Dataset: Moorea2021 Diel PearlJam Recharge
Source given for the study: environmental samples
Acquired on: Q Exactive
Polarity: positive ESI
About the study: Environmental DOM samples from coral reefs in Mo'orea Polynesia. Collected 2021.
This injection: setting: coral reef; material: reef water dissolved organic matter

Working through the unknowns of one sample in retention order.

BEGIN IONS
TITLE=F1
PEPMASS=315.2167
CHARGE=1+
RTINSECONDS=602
79.0545 127 C6H7+
81.0701 606 C6H9+
83.0494 154 C5H7O+
83.0858 180 C6H11+
85.0651 191 C5H9O+
93.0700 188 C7H9+
95.0856 689 C7H11+
101.0600 231 C5H9O2+
105.0698 141 C8H9+
107.0857 257 C8H11+
109.1010 432 C8H13+
111.0442 559 C6H7O2+
113.0602 131 C6H9O2+
115.0751 166 C6H11O2+
119.0858 163 C9H11+
121.1014 247 C9H13+
123.1169 146 C9H15+
127.1118 235 C8H15O+
129.0546 536 C6H9O3+
133.1014 143 C10H13+
135.1169 171 C10H15+
137.1324 185 C10H17+
145.1016 131 C11H13+
147.0650 172 C6H11O4+
149.0601 432 C9H9O2+
157.1014 172 C12H13+
159.1169 155 C12H15+
161.1323 129 C12H17+
173.0960 129 C12H13O+
195.1169 129
209.1316 139
217.1956 154 C16H25+
241.1589 137
270.2430 999
271.2264 499 C16H31O3+
297.1841 644
END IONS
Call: Ion formula probably C17H31O5+. This scan alone may not settle the call.

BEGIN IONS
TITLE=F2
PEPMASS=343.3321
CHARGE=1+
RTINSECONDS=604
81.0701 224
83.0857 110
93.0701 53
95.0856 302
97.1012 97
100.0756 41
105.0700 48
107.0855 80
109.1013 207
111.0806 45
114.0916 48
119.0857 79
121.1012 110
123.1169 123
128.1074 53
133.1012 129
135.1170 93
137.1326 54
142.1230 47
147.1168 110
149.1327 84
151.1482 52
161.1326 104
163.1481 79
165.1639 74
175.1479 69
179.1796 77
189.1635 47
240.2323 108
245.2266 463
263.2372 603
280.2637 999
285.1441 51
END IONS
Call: Candidate ion formulas, none certain: C20H43N2O2+ (score 0.44, explains 82%). Small ions: 165.1639 C12H21+, 151.1482 C11H19+, 137.1326 C10H17+, 135.1170 C10H15+, 133.1012 C10H13+, 128.1074 C7H14NO+, 123.1169 C9H15+, 121.1012 C9H13+, 119.0857 C9H11+, 109.1013 C8H13+, 107.0855 C8H11+, 97.1012 C7H13+, 95.0856 C7H11+, 93.0701 C7H9+, 83.0857 C6H11+, 81.0701 C6H9+.

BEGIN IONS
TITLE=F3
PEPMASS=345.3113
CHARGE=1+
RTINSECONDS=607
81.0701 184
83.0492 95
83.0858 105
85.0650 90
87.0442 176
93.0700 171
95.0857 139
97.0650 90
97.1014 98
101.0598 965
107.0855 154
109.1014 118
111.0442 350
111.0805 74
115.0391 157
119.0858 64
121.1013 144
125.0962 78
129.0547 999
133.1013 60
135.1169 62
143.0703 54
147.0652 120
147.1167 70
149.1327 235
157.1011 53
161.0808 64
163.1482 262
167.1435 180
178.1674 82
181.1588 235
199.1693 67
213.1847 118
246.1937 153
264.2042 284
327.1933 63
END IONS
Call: Candidate ion formulas, none certain: C19H41N2O3+ (score 0.57, explains 91%). Under C19H41N2O3+: fragment formulas: 213.1847 C13H25O2+, 199.1693 C12H23O2+, 181.1588 C12H21O+, 167.1435 C11H19O+, 163.1482 C12H19+, 157.1011 C12H13+, 149.1327 C11H17+, 147.1167 C11H15+, 143.0703 C7H11O3+, 135.1169 C10H15+, 133.1013 C10H13+, 129.0547 C6H9O3+, 125.0962 C8H13O+, 121.1013 C9H13+, 119.0858 C9H11+, 115.0391 C5H7O3+, 111.0805 C7H11O+, 111.0442 C6H7O2+, 109.1014 C8H13+, 107.0855 C8H11+, 101.0598 C5H9O2+, 97.1014 C7H13+, 97.0650 C6H9O+, 95.0857 C7H11+, 93.0700 C7H9+, 87.0442 C4H7O2+, 85.0650 C5H9O+, 83.0858 C6H11+, 83.0492 C5H7O+, 81.0701 C6H9+.

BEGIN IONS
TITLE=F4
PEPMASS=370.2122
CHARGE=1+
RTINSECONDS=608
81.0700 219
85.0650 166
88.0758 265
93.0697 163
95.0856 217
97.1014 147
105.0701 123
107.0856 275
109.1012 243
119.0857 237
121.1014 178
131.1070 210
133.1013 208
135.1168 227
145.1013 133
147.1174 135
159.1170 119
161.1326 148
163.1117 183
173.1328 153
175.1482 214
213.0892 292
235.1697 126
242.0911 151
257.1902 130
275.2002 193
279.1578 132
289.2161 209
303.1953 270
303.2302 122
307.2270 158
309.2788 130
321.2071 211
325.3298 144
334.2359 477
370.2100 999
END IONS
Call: Precursor loses HCl to 334.2359. Small ions: 173.1328 C13H17+, 163.1117 C11H15O+, 161.1326 C12H17+, 159.1170 C12H15+, 147.1174 C11H15+, 145.1013 C11H13+, 135.1168 C10H15+, 133.1013 C10H13+, 131.1070 C7H15O2+, 121.1014 C9H13+, 119.0857 C9H11+, 109.1012 C8H13+, 107.0856 C8H11+, 105.0701 C8H9+, 97.1014 C7H13+, 95.0856 C7H11+, 93.0697 C7H9+, 88.0758 C4H10NO+, 85.0650 C5H9O+, 81.0700 C6H9+.

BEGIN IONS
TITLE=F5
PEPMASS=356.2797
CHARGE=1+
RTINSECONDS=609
81.0701 100 C6H9+
95.0857 143 C7H11+
97.0651 66 C6H9O+
105.0702 62 C8H9+
107.0856 130 C8H11+
109.0648 80 C7H9O+
109.1013 109 C8H13+
111.0807 62 C7H11O+
119.0857 119 C9H11+
121.1013 179 C9H13+
123.0804 119 C8H11O+
133.1014 97 C10H13+
135.1169 160 C10H15+
145.1012 159 C11H13+
149.0963 121 C10H13O+
151.1120 62 C10H15O+
159.1171 91 C12H15+
161.1325 381 C12H17+
163.1119 422 C11H15O+
165.0909 72 C10H13O2+
167.1068 381 C10H15O2+
173.1323 75 C13H17+
175.1484 137 C13H19+
179.1432 248 C12H19O+
193.1584 86 C13H21O+
199.1494 77
203.1432 215
221.1538 999
229.1956 69 C17H25+
239.1632 444
257.1902 227 C18H25O+
275.2013 218 C18H27O2+
289.2162 109 C19H29O2+
303.2325 64 C20H31O2+
307.2273 109 C19H31O3+
318.2401 181
END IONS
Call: Ion C20H38NO4+, likely [M+NH4]+ of C20H34O4; structure open.

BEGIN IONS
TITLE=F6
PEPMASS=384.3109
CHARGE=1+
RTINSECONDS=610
81.0699 125 C6H9+
93.0699 150 C7H9+
95.0855 245 C7H11+
97.0648 141 C6H9O+
105.0337 169 C7H5O+
107.0855 227 C8H11+
109.1013 201 C8H13+
113.0961 115 C7H13O+
119.0856 229 C9H11+
121.1016 201 C9H13+
123.0804 125 C8H11O+
133.1014 177 C10H13+
135.0805 154 C9H11O+
135.1170 187 C10H15+
137.0964 120 C9H13O+
145.1011 363 C11H13+
147.1170 202 C11H15+
159.1171 209 C12H15+
161.1322 330 C12H17+
163.0754 157 C10H11O2+
163.1118 999 C11H15O+
173.1324 139 C13H17+
175.1483 119 C13H19+
199.1483 139 C15H19+
215.1792 119
229.1958 116
257.1903 394
271.2063 327 C19H27O+
275.2008 448
289.2155 565 C19H29O2+
307.2243 261
317.2114 202
320.2578 127 C20H34NO2+
343.1884 119
343.2257 125
349.2369 220
END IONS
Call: Ion formula probably C22H42NO4+.

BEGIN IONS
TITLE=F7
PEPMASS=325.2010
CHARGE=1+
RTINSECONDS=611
83.0858 40 C6H11+
95.0855 40 C7H11+
111.0441 46 C6H7O2+
153.0547 69 C8H9O3+
181.0493 44 C9H9O4+
191.1069 41 C12H15O2+
209.1173 895 C12H17O3+
237.1123 999 C13H17O4+
269.1385 219 C14H21O5+
293.1755 102 C17H25O4+
END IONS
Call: Ion C18H29O5+, likely [M+H]+ of C18H28O5; structure open.

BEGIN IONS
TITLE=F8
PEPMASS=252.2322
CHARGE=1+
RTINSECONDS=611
79.0544 55 C6H7+
81.0701 469 C6H9+
83.0857 185 C6H11+
85.1012 58 C6H13+
91.0542 80 C7H7+
93.0700 116 C7H9+
95.0856 624 C7H11+
97.0647 60 C6H9O+
97.1013 147 C7H13+
100.0756 73 C5H10NO+
105.0700 85 C8H9+
107.0856 99 C8H11+
109.0646 64 C7H9O+
109.1013 390 C8H13+
114.0916 93 C6H12NO+
119.0857 110 C9H11+
121.1013 150 C9H13+
123.0806 106 C8H11O+
123.1169 223 C9H15+
127.0754 89
133.1013 208 C10H13+
135.1168 142 C10H15+
137.0960 82 C9H13O+
137.1326 137 C10H17+
147.1170 147
149.1331 61 C11H17+
151.1485 125 C11H19+
161.1328 138
165.1642 117 C12H21+
175.1481 56 C13H19+
205.0649 53
211.1693 999
217.1953 401 C16H25+
220.0884 65
235.2057 260 C16H27O+
252.2320 278 C16H30NO+ (precursor)
END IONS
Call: Ion formula C16H30NO+; adduct and structure open.

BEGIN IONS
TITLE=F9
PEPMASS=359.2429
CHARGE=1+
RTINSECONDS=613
79.0544 310 C6H7+
81.0702 480 C6H9+
83.0857 442 C6H11+
85.0649 478 C5H9O+
93.0702 318 C7H9+
95.0858 685 C7H11+
97.0648 322 C6H9O+
97.1014 638 C7H13+
105.0702 237 C8H9+
107.0856 640 C8H11+
109.1012 468 C8H13+
111.0442 306 C6H7O2+
111.0806 469 C7H11O+
115.0753 461 C6H11O2+
119.0859 244 C9H11+
121.1012 529 C9H13+
123.0801 365 C8H11O+
125.0962 999 C8H13O+
133.1013 416 C10H13+
135.0802 422 C9H11O+
135.1167 407 C10H15+
139.0756 282 C8H11O2+
139.1119 276 C9H15O+
143.0705 444 C7H11O3+
145.1010 276 C11H13+
153.0908 423 C9H13O2+
159.1171 242 C12H15+
161.0808 540 C7H13O4+
171.1019 258 C9H15O3+
175.0971 251 C8H15O4+
187.1483 318 C14H19+
189.1120 627 C9H17O4+
203.1271 988 C10H19O4+
299.2021 254
341.2093 314
341.2492 497
END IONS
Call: Ion formula probably C19H35O6+.

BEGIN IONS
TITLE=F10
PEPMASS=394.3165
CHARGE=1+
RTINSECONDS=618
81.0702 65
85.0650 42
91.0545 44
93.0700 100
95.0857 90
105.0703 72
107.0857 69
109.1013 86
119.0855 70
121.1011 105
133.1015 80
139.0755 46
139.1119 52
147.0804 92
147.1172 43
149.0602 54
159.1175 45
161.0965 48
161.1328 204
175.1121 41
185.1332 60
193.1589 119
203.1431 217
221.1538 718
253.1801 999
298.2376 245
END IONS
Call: Candidate ion formulas, none certain: C20H44NO6+ (score 0.30, explains 75%). Small ions: 161.1328 C12H17+, 139.1119 C9H15O+, 133.1015 C10H13+, 121.1011 C9H13+, 119.0855 C9H11+, 109.1013 C8H13+, 107.0857 C8H11+, 105.0703 C8H9+, 95.0857 C7H11+, 93.0700 C7H9+, 81.0702 C6H9+.

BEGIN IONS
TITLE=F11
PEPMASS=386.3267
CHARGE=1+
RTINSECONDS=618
81.0700 98 C6H9+
91.0543 136 C7H7+
93.0700 447 C7H9+
95.0857 175 C7H11+
101.0597 72 C5H9O2+
105.0699 65 C8H9+
107.0856 114 C8H11+
109.1013 142 C8H13+
111.0805 93 C7H11O+
115.1119 71 C7H15O+
119.0856 120 C9H11+
121.1012 106 C9H13+
123.0804 66 C8H11O+
123.1168 72 C9H15+
125.0962 83 C8H13O+
133.1011 117 C10H13+
135.1169 79 C10H15+
145.1013 168 C11H13+
147.1169 65 C11H15+
149.0961 114 C10H13O+
151.1114 65 C10H15O+
161.1324 205 C12H17+
163.1118 940 C11H15O+
167.1065 106 C10H15O2+
173.1175 76 C9H17O3+
201.1482 63 C11H21O3+
229.1793 172 C13H25O3+
231.2116 70
259.2057 139
277.2165 167
291.2313 73 C19H31O2+
309.2426 75 C19H33O3+
319.2280 82
322.2732 79
324.3265 106 C21H42NO+
325.3294 999
END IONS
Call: Ion formula probably C22H44NO4+.

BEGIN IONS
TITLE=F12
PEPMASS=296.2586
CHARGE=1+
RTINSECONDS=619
79.0545 58 C6H7+
81.0701 182 C6H9+
83.0857 89 C6H11+
93.0700 86 C7H9+
95.0856 132 C7H11+
97.1013 349 C7H13+
107.0856 185 C8H11+
109.1013 118 C8H13+
121.1012 84 C9H13+
123.1169 74 C9H15+
125.0962 549 C8H13O+
135.0805 168 C9H11O+
135.1168 78 C10H15+
141.1275 71 C9H17O+
149.1330 40 C11H17+
153.0911 178 C9H13O2+
157.1224 66 C9H17O2+
183.1383 47 C11H19O2+
185.1174 78
203.1279 999
243.2108 53 C18H27+
261.2216 86 C18H29O+
279.2321 187 C18H31O2+
296.2588 49 C18H34NO2+ (precursor)
END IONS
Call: Ion formula C18H34NO2+; adduct and structure open.

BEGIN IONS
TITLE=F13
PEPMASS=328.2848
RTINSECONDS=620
81.0700 316 C6H9+
83.0857 255 C6H11+
85.0649 150 C5H9O+
93.0698 273 C7H9+
95.0857 535 C7H11+
97.1013 177 C7H13+
98.9840 367
105.0701 197 C8H9+
107.0856 326 C8H11+
109.0649 213 C7H9O+
109.1012 349 C8H13+
111.0805 697 C7H11O+
119.0858 225 C9H11+
121.1014 288 C9H13+
123.0805 172 C8H11O+
123.1171 151 C9H15+
133.1013 281 C10H13+
135.1172 296 C10H15+
137.0964 240 C9H13O+
140.1068 163 C8H14NO+
147.1171 234 C11H15+
151.1118 296 C10H15O+
153.0912 198 C9H13O2+
159.1171 176 C12H15+
175.1486 172 C13H19+
193.1587 162
215.1797 164 C16H23+
228.1958 462 C13H26NO2+
233.2273 172 C17H29+
243.1755 191
261.1854 585
279.1957 999
287.1992 205
293.2126 191
296.2588 211 C18H34NO2+
310.3104 162
END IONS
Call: Ion formula probably C19H38NO3+.

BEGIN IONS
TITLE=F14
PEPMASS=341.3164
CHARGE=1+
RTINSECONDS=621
81.0701 192 C6H9+
93.0701 62 C7H9+
95.0857 91 C7H11+
107.0855 44 C8H11+
109.1013 57 C8H13+
121.1013 212 C9H13+
123.0805 51 C8H11O+
123.1169 136 C9H15+
135.1167 50 C10H15+
139.1119 88 C9H15O+
141.1275 498 C9H17O+
156.1387 65 C9H18NO+
183.1382 253 C11H19O2+
233.2265 50 C17H29+
243.2107 68
251.2371 65 C17H31O+
261.2215 142
278.2474 53 C18H32NO+
279.2321 719
296.2589 999 C18H34NO2+
END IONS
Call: Ion formula probably C20H41N2O2+. Another ion of the same compound would help confirm this.

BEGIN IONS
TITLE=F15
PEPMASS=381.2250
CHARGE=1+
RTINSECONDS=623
79.0546 30 C6H7+
81.0703 48 C6H9+
83.0859 41 C6H11+
85.0646 29 C5H9O+
91.0542 27 C7H7+
93.0701 57 C7H9+
95.0493 30 C6H7O+
95.0857 102 C7H11+
96.0812 29
97.1012 48 C7H13+
105.0699 37 C8H9+
107.0858 55 C8H11+
109.0652 34 C7H9O+
109.1013 79 C8H13+
109.1397 29
111.0810 30 C7H11O+
119.0858 62 C9H11+
121.1020 40 C9H13+
123.0805 44 C8H11O+
129.0480 71
133.1007 52 C10H13+
135.0807 30 C9H11O+
143.0855 31 C11H11+
145.0431 137
159.1177 38 C12H15+
173.1325 33 C13H17+
175.1119 37 C12H15O+
191.1065 34 C12H15O2+
199.1691 51 C12H23O2+
200.1559 29 C15H20+•
200.1727 89
281.1883 32
349.2366 32
363.2333 46
363.3186 30
381.2254 999 C19H34NaO6+ (precursor)
END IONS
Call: Ion C19H34NaO6+, likely [M+Na]+ of C19H34O6; structure open. Another ion of the same compound would help confirm this.

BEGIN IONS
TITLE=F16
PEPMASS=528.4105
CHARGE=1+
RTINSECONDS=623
85.1014 232 C6H13+
87.0443 57 C4H7O2+
89.0599 999 C4H9O2+
117.0911 61 C6H13O2+
133.0860 578 C6H13O3+
154.1227 41 C9H16NO+
171.1495 42
177.1123 156 C8H17O4+
229.2166 70 C14H29O2+
273.2419 43 C16H33O3+
371.2273 77 C16H35O9+
511.3851 111 C26H55O9+
END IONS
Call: [M+NH4]+ of C26H54O9; a weak lead is CCCCCCCCCCOCCOCCOCCOCCOCCOCCOCCOCCO or something close to it. Likely class: Organooxygen compounds.
Chance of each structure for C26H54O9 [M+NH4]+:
- 0.69 CCCCCCCCCCOCCOCCOCCOCCOCCOCCOCCOCCO
- 0.31 something else
